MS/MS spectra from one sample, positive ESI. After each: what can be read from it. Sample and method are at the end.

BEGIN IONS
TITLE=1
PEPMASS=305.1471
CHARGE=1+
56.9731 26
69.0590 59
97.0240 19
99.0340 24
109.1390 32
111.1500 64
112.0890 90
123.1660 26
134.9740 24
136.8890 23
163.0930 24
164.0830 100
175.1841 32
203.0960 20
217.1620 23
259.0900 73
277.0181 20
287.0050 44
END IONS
Ion formula probably C14H22N2NaO4+. Another ion of the same compound would help confirm this. Some main peaks are unassigned, so the spectrum may be mixed. tR 59.5 min.

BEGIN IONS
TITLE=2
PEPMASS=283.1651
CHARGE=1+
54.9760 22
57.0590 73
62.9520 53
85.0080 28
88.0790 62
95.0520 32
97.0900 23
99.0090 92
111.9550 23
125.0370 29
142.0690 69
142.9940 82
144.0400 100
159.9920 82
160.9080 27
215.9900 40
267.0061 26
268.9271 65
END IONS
Ion formula probably C14H23N2O4+. This scan alone may not settle the call. Some main peaks are unassigned, so the spectrum may be mixed. tR 59.5 min.

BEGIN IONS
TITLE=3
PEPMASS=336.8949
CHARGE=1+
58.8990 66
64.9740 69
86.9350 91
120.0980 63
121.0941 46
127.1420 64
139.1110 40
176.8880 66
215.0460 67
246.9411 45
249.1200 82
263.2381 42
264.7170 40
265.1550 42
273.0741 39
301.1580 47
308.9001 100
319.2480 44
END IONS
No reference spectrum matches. No confident formula. Neutral losses: CO to 308.9001. tR 59.5 min.

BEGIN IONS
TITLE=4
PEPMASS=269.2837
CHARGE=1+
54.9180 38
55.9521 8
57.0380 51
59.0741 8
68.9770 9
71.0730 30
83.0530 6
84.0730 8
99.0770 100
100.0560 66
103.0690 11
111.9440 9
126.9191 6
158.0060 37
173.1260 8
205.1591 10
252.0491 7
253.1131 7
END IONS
Ion formula probably C18H37O+. This scan alone may not settle the call. Some main peaks are unassigned, so the spectrum may be mixed. tR 59.5 min.

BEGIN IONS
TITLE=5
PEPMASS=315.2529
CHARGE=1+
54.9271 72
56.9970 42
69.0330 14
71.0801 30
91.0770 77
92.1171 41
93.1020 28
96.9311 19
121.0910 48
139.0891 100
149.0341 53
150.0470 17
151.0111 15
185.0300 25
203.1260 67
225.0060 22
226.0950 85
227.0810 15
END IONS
Ion formula probably C18H35O4+. Some main peaks are unassigned, so the spectrum may be mixed. tR 59.5 min.

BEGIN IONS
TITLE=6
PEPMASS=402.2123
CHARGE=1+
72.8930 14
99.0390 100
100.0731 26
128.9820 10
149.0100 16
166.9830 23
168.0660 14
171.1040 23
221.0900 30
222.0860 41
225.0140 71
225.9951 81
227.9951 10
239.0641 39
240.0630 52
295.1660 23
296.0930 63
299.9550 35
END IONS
Ion formula probably C19H32NO8+. Some main peaks are unassigned, so the spectrum may be mixed. tR 59.5 min.

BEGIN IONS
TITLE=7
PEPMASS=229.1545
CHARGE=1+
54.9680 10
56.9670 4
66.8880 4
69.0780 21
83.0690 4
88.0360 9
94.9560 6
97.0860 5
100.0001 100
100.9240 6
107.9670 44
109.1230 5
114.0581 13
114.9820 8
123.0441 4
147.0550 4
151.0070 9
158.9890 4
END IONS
Ion formula probably C11H21N2O3+. This scan alone may not settle the call. Some main peaks are unassigned, so the spectrum may be mixed. tR 59.5 min.

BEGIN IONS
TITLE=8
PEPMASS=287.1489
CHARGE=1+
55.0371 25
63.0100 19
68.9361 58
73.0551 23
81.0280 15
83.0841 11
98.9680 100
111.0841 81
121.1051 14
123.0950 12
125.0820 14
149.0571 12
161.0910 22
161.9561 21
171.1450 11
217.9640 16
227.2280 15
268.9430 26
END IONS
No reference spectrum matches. No confident formula. tR 59.5 min.

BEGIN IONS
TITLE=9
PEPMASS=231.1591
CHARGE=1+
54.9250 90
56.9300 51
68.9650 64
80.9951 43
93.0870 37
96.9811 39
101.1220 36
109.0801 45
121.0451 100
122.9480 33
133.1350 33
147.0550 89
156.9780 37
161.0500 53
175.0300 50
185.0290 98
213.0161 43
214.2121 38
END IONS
Ion formula probably C12H23O4+. Some main peaks are unassigned, so the spectrum may be mixed. tR 59.5 min.

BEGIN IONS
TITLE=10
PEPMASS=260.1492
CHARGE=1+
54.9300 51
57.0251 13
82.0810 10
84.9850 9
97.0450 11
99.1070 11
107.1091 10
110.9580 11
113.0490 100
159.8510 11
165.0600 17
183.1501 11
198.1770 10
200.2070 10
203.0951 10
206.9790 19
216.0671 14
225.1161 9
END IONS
Ion formula probably C12H22NO5+. Some main peaks are unassigned, so the spectrum may be mixed. tR 59.6 min.

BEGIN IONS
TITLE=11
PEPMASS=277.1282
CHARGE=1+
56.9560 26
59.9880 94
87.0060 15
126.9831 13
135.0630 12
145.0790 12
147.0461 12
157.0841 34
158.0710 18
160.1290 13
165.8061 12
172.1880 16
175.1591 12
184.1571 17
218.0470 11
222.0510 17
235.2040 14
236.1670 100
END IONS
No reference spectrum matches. No confident formula. tR 59.6 min.

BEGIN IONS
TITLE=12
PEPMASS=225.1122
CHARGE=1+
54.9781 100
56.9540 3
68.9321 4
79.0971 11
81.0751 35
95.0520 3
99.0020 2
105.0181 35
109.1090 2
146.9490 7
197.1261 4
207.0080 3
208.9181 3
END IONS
Ion formula C12H17O4+; adduct and structure open. This scan alone may not settle the call. tR 59.6 min.

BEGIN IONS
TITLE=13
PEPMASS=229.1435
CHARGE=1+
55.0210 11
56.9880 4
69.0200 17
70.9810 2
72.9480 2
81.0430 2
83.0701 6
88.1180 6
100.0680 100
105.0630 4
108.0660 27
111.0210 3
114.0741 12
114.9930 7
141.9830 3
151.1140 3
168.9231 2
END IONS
Ion formula probably C12H21O4+. Another ion of the same compound would help confirm this. Some main peaks are unassigned, so the spectrum may be mixed. tR 59.6 min.

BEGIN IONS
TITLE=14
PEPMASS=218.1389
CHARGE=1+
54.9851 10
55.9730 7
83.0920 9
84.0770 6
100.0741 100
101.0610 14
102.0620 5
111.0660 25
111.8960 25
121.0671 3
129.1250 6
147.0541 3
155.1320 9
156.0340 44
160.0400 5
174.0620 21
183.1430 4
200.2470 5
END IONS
Ion formula probably C10H20NO4+. tR 59.6 min.

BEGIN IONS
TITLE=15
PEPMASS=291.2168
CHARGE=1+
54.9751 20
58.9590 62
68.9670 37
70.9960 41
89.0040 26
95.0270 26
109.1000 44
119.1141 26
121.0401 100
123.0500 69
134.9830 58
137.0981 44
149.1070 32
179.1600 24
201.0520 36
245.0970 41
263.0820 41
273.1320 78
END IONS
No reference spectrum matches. No confident formula. tR 59.6 min.

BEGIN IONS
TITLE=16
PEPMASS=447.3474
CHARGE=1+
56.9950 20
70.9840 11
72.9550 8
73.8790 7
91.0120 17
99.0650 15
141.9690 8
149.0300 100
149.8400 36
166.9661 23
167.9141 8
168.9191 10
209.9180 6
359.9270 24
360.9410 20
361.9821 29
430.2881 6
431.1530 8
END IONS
Ion formula probably C28H47O4+. This scan alone may not settle the call. Some main peaks are unassigned, so the spectrum may be mixed. tR 59.6 min.

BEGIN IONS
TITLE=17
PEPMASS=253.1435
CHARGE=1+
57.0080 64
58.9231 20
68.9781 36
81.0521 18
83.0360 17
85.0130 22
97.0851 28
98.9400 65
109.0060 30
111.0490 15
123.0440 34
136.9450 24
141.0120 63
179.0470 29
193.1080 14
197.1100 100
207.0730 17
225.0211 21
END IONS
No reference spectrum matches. No confident formula. tR 59.6 min.

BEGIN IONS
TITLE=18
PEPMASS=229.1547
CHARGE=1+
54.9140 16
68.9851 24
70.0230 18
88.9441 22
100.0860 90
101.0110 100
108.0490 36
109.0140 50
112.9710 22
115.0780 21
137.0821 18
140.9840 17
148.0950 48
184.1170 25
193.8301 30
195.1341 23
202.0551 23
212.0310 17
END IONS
Ion formula probably C11H21N2O3+. This scan alone may not settle the call. Some main peaks are unassigned, so the spectrum may be mixed. tR 59.6 min.

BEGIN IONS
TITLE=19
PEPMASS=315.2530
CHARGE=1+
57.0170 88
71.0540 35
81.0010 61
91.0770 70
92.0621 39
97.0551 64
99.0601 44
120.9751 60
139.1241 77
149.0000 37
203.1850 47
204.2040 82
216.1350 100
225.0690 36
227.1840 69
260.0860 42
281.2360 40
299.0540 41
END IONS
Ion formula probably C18H35O4+. Some main peaks are unassigned, so the spectrum may be mixed. tR 59.6 min.

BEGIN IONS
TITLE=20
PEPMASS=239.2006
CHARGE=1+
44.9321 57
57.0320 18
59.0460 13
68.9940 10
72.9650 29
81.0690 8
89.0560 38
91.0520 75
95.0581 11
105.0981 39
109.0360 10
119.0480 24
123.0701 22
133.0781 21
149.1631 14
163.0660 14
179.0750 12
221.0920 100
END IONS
Ion formula probably C15H27O2+. Some main peaks are unassigned, so the spectrum may be mixed. tR 59.6 min.

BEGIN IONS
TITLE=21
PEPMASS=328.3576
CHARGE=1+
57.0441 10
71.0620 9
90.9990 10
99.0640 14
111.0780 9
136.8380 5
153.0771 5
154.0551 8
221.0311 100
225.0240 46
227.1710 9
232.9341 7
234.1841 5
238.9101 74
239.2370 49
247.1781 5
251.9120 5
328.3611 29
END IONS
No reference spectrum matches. No confident formula. tR 59.6 min.

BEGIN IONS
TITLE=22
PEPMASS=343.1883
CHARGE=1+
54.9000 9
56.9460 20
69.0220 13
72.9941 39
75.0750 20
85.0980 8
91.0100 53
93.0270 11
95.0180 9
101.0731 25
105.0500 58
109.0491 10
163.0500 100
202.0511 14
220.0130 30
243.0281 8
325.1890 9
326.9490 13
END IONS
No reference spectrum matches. No confident formula. tR 59.6 min.

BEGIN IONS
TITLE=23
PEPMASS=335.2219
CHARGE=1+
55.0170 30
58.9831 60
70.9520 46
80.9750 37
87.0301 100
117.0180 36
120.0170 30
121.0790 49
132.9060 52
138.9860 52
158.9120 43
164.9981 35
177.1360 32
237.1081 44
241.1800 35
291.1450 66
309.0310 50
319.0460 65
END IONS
Ion formula probably C20H31O4+. Some main peaks are unassigned, so the spectrum may be mixed. tR 59.6 min.

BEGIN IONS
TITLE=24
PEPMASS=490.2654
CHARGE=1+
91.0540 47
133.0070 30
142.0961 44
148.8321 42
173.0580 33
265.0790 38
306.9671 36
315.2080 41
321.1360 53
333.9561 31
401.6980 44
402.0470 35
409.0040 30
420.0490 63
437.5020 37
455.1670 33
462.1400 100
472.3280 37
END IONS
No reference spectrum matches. No confident formula. tR 59.6 min.

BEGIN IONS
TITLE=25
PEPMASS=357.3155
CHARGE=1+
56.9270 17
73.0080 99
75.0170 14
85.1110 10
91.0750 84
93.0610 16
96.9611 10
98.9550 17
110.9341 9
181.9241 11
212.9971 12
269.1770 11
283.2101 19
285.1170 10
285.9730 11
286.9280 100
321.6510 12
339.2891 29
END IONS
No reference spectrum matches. No confident formula. tR 59.6 min.

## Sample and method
Organism or sample type: Homo sapiens
Instrument: Orbitrap Eclipse
Preparation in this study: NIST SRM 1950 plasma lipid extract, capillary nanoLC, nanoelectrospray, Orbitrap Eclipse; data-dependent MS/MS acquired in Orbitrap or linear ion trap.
Run details: method: MS/MS in quadrupole linear ion trap; material: plasma (NIST SRM 1950 reference material)
Data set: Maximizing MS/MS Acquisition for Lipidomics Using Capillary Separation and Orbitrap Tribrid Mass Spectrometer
Keywords: lipidomics, nanoLC, tribrid instrument
